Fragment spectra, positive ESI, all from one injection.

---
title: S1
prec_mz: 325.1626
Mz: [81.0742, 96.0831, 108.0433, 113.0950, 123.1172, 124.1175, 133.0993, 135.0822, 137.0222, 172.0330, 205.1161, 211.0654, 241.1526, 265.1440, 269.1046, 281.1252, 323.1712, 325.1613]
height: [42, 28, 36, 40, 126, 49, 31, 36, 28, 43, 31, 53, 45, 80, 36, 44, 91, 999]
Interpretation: Tentative composition C15H26NaO6+. This scan alone may not settle the call. Observed at 5.1 min.

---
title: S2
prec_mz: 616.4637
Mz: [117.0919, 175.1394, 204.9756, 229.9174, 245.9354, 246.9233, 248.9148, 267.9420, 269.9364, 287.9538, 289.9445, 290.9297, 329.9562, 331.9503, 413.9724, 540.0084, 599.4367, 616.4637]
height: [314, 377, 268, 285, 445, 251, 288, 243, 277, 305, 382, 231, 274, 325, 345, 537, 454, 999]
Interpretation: Tentative composition C30H66NO11+. This scan alone may not settle the call. Much of the strong signal is not assigned to this ion. Observed at 5.1 min.

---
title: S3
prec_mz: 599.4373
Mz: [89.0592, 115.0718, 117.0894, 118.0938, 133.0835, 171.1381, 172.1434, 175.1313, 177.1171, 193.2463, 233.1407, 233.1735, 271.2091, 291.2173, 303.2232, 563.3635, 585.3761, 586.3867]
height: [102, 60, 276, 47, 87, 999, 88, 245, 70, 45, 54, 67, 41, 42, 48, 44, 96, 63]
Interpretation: Tentatively PPG (10), CC(O)COC(C)COC(C)COC(C)COC(C)COC(C)COC(C)COC(C)COC(C)COC(C)CO (C30H62O11, [M+H]+). This scan alone may not settle the call. Observed at 5.1 min.
Annotated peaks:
- 89.0592 C4H9O2+
- 171.1381 C10H19O2+
- 233.1735 C12H25O4+
- 291.2173 C15H31O5+
Possible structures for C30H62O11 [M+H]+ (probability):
- 0.56 PPG (10), CC(O)COC(C)COC(C)COC(C)COC(C)COC(C)COC(C)COC(C)COC(C)COC(C)CO
- 0.14 CC(O)COC(C)COC(C)COC(C)COC(C)COCC(C)OCC(C)OCC(C)OCC(C)OCC(C)O
- 0.30 none of these

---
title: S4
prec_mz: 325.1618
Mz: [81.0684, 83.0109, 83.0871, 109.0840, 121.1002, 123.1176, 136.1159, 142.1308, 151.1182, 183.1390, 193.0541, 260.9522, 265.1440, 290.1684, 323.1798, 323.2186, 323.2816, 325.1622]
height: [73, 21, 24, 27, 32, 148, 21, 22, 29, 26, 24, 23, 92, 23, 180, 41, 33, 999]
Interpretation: Tentative composition C15H26NaO6+. Observed at 5.1 min.

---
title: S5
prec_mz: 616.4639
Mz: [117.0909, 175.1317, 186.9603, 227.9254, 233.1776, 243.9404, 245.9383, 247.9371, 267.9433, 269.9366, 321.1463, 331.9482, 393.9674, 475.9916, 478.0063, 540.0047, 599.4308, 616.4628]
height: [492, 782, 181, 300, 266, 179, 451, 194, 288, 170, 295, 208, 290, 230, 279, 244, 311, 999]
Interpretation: Tentative composition C30H66NO11+. This scan alone may not settle the call. Much of the strong signal is not assigned to this ion. Observed at 5.1 min.

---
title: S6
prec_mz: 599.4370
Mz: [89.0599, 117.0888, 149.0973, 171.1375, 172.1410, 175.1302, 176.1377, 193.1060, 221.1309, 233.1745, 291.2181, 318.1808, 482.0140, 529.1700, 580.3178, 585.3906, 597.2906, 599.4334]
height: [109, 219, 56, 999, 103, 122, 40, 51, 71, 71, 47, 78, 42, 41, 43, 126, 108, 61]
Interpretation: Tentatively PPG (10), CC(O)COC(C)COC(C)COC(C)COC(C)COC(C)COC(C)COC(C)COC(C)COC(C)CO (C30H62O11, [M+H]+). This scan alone may not settle the call. Observed at 5.1 min.
Annotated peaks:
- 89.0599 C4H9O2+
- 171.1375 C10H19O2+
- 193.1060 C8H17O5+
- 221.1309 C17H17+
- 233.1745 C12H25O4+
- 599.4334 precursor
Possible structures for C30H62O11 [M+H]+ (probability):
- 0.56 PPG (10), CC(O)COC(C)COC(C)COC(C)COC(C)COC(C)COC(C)COC(C)COC(C)COC(C)CO
- 0.14 CC(O)COC(C)COC(C)COC(C)COC(C)COCC(C)OCC(C)OCC(C)OCC(C)OCC(C)O
- 0.30 none of these

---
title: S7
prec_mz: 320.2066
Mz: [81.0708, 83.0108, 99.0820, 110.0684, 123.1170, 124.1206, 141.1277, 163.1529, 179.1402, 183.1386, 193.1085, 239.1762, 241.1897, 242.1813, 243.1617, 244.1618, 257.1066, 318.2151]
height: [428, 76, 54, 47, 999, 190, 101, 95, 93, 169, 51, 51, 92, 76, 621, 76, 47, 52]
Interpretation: Tentative composition C15H30NO6+. This ion alone may not settle the call. Observed at 5.1 min.
Annotated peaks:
- 123.1170 C9H15+ loss of C6H15NO6
- 141.1277 C9H17O+ loss of C6H13NO5
- 183.1386 C11H19O2+ loss of C4H11NO4

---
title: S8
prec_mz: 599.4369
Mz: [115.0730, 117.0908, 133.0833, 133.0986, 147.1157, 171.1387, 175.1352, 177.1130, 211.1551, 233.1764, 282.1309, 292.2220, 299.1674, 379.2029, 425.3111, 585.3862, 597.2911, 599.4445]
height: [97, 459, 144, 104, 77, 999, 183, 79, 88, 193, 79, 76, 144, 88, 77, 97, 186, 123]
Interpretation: Likely PPG (10), CC(O)COC(C)COC(C)COC(C)COC(C)COC(C)COC(C)COC(C)COC(C)COC(C)CO or a close isomer (C30H62O11, [M+H]+). This scan alone may not settle the call. Observed at 5.1 min.
Annotated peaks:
- 117.0908 C6H13O2+
- 147.1157 C11H15+
- 171.1387 C10H19O2+
- 425.3111 C21H45O8+ loss of C9H18O3
Possible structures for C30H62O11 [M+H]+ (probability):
- 0.42 PPG (10), CC(O)COC(C)COC(C)COC(C)COC(C)COC(C)COC(C)COC(C)COC(C)COC(C)CO
- 0.15 CC(O)COC(C)COC(C)COC(C)COC(C)COCC(C)OCC(C)OCC(C)OCC(C)OCC(C)O
- 0.43 none of these

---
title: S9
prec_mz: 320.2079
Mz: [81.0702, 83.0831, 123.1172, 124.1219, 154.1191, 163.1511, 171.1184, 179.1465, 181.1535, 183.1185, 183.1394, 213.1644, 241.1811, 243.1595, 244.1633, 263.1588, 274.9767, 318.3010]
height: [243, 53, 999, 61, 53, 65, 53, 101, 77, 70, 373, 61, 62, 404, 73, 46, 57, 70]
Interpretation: Tentative composition C15H30NO6+. This ion alone may not settle the call. Observed at 5.1 min.
Annotated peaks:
- 81.0702 C6H9+
- 123.1172 C9H15+ loss of C6H15NO6
- 243.1595 C13H23O4+ loss of C2H7NO2

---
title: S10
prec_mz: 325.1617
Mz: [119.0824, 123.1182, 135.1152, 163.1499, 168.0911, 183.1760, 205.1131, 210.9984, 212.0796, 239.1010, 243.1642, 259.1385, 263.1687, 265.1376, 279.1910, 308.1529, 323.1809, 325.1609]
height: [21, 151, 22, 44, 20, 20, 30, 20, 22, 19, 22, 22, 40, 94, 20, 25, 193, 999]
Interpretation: Tentative composition C15H26NaO6+. This scan alone may not settle the call. Observed at 5.1 min.

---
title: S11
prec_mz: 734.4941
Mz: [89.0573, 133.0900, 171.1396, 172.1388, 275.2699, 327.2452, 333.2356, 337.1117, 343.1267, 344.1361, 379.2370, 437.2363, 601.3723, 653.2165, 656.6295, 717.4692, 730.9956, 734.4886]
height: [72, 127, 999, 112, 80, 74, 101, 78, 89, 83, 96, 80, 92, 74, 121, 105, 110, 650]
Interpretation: Tentative composition C34H72NO15+. This scan alone may not settle the call. Observed at 5.1 min.

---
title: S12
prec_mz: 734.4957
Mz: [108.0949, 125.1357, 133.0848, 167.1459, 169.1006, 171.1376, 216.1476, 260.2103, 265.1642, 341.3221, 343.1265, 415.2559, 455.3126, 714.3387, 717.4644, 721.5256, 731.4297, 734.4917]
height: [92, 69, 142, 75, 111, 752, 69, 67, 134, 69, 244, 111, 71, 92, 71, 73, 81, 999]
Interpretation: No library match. Formula: undetermined. Low-mass fragments fit 169.1006 C13H13+. Observed at 5.1 min.

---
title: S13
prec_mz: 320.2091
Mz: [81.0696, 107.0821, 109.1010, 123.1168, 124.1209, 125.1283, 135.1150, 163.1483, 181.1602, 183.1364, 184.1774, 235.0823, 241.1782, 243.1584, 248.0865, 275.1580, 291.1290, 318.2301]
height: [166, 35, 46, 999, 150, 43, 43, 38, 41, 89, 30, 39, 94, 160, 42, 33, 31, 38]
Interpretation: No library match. Formula: undetermined. Low-mass fragments fit 123.1168 C9H15+, 81.0696 C6H9+. Observed at 5.1 min.

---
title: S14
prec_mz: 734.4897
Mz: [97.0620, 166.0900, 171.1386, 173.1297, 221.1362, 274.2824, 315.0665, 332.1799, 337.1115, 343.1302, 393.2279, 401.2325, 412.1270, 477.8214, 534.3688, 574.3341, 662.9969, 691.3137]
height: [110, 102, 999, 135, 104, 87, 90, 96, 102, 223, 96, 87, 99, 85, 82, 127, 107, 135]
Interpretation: Tentatively CCCCCCCC(=O)OCCOCCOCCOCCOCCOCCOCCOCCOCCOCCOCCOCCOCCO (C34H68O15, [M+NH4]+). Likely class: Fatty Acyls. This scan alone may not settle the call. Observed at 5.2 min.
Annotated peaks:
- 171.1386 C10H19O2+
- 337.1115 C13H21O10+
- 393.2279 C22H33O6+
- 401.2325 C24H33O5+
- 412.1270 C11H26NO15+
Possible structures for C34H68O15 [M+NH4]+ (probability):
- 0.63 CCCCCCCC(=O)OCCOCCOCCOCCOCCOCCOCCOCCOCCOCCOCCOCCOCCO
- 0.03 CCCCC(CC)C(=O)OCCOCCOCCOCCOCCOCCOCCOCCOCCOCCOCCOCCOCCO
- 0.34 none of these

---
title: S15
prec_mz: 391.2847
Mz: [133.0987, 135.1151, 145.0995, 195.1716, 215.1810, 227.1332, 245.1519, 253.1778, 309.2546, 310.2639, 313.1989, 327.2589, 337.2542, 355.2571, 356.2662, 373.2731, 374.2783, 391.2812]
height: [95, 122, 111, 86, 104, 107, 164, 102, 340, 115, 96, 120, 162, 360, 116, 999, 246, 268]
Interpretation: Ion formula C24H39O4+; adduct and structure open. Observed at 5.2 min.

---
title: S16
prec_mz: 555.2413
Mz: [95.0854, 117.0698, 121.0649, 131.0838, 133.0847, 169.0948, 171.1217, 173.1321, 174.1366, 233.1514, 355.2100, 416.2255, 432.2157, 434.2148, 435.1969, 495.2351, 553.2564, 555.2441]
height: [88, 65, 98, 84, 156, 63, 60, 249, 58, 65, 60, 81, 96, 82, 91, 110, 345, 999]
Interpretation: Tentative composition C25H40NaO12+. This scan alone may not settle the call. Observed at 5.2 min.

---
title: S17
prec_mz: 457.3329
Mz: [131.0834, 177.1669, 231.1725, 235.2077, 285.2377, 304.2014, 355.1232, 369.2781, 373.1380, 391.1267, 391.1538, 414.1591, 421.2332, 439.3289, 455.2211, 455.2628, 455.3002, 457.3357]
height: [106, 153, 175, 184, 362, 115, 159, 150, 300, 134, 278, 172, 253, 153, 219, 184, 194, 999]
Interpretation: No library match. Formula: undetermined. Observed at 5.2 min.

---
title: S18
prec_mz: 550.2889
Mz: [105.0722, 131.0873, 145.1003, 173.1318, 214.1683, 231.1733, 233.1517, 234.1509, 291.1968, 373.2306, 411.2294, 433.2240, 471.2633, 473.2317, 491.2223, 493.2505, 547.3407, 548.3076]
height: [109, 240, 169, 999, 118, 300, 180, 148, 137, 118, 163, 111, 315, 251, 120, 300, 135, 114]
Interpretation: Tentative composition C25H44NO12+. This scan alone may not settle the call. Observed at 5.2 min.
Annotated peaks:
- 145.1003 C11H13+
- 173.1318 C13H17+
- 231.1733 C16H23O+
- 233.1517 C15H21O2+
- 291.1968 C21H25N+•
- 493.2505 C22H39NO11+•

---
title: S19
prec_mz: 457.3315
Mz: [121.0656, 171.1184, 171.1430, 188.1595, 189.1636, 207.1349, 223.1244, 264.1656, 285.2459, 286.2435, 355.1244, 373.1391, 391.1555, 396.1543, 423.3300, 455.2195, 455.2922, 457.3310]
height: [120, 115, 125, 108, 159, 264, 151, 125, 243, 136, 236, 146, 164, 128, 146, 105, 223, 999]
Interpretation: Tentative composition C29H45O4+. Much of the strong signal is not assigned to this ion. Observed at 5.2 min.

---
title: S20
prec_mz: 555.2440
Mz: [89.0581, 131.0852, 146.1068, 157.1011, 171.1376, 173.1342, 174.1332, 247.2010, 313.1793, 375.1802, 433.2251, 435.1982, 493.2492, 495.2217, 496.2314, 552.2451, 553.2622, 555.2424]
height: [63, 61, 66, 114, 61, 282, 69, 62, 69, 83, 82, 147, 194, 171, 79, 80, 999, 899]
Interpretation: Tentative composition C25H40NaO12+. This scan alone may not settle the call. Observed at 5.2 min.

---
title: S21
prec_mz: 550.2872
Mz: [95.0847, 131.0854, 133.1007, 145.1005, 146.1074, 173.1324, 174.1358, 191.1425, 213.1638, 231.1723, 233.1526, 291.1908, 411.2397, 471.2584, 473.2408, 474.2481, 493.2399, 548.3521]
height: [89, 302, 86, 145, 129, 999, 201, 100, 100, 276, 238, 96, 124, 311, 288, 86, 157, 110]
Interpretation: Tentative composition C25H44NO12+. This scan alone may not settle the call. Observed at 5.2 min.
Annotated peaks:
- 95.0847 C7H11+
- 131.0854 C10H11+
- 145.1005 C11H13+
- 173.1324 C13H17+
- 191.1425 C13H19O+
- 213.1638 C16H21+
- 233.1526 C15H21O2+
- 471.2584 C24H39O9+ loss of CH5NO3

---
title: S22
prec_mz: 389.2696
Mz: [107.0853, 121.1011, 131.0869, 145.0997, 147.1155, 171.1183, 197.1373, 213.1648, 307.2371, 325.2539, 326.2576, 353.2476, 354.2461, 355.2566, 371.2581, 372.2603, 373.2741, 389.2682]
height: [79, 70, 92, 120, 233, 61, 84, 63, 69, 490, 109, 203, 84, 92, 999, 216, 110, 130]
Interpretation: Ion formula C24H37O4+; adduct and structure open. This scan alone may not settle the call. Observed at 5.2 min.
Annotated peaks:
- 107.0853 C8H11+
- 121.1011 C9H13+
- 325.2539 C23H33O+ loss of CH2O2 + H2O
- 353.2476 C24H33O2+ loss of 2 H2O
- 371.2581 C24H35O3+ loss of H2O
- 389.2682 precursor
Possible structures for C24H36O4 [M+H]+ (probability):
- 0.21 3,12-Diketocholanic acid, CC(CCC(=O)O)C1CCC2C3CCC4CC(=O)CCC4(C)C3CC(=O)C12C
- 0.79 none of these

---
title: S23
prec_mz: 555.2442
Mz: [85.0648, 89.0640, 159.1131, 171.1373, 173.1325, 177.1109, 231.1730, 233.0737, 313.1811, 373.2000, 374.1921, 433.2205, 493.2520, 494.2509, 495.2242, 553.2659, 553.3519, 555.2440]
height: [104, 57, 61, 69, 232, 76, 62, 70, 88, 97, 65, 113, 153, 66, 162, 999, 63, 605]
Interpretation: Tentative composition C25H40NaO12+. This scan alone may not settle the call. Observed at 5.2 min.

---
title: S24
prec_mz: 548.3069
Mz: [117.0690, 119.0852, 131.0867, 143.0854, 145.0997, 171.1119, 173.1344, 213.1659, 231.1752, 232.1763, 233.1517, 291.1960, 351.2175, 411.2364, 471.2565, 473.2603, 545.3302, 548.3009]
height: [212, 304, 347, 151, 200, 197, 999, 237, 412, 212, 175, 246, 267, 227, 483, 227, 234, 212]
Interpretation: Tentative composition C26H46NO11+. This scan alone may not settle the call. Observed at 5.2 min.

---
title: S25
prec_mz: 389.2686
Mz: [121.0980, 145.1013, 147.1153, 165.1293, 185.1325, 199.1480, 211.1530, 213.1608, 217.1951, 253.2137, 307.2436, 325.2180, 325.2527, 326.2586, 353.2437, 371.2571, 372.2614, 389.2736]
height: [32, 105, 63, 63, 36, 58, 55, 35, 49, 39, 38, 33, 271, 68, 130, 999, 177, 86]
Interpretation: Ion formula C24H37O4+; adduct and structure open. Likely class: Steroids and steroid derivatives. This scan alone may not settle the call. Observed at 5.2 min.
Annotated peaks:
- 145.1013 C11H13+
- 199.1480 C15H19+ loss of C9H18O4
- 217.1951 C16H25+ loss of C8H12O4
- 325.2527 C23H33O+ loss of CH2O2 + H2O
- 371.2571 C24H35O3+ loss of H2O
Possible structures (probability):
- 0.15 CC(CCC(=O)O)C1CCC2C3C(O)C(O)C4CC(O)CCC4(C)C3CC(O)C12C as [M+H-2H2O]+
- 0.08 3,12-Diketocholanic acid, CC(CCC(=O)O)C1CCC2C3CCC4CC(=O)CCC4(C)C3CC(=O)C12C as [M+H]+
- 0.04 3beta,7alpha,12alpha-Trihydroxychol-5-en-24-oic Acid, CC(CCC(=O)O)C1CCC2C3C(O)C=C4CC(O)CCC4(C)C3CC(O)C12C as [M+H-H2O]+
- 0.03 3,6-Diketocholanic acid, CC(CCC(=O)O)C1CCC2C3CC(=O)C4CC(=O)CCC4(C)C3CCC12C as [M+H]+
- 0.03 3,7-Diketocholanic acid, CC(CCC(=O)O)C1CCC2C3C(=O)CC4CC(=O)CCC4(C)C3CCC12C as [M+H]+
- 0.67 none of these

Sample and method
Organism: Homo sapiens
Acquired on: maXis impact HD
Extract: 90% ethanol-water
Method: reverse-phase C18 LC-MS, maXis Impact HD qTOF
Material: stool (fecal swab)
Study: American Gut Phase 1 - Metabolomics
MassIVE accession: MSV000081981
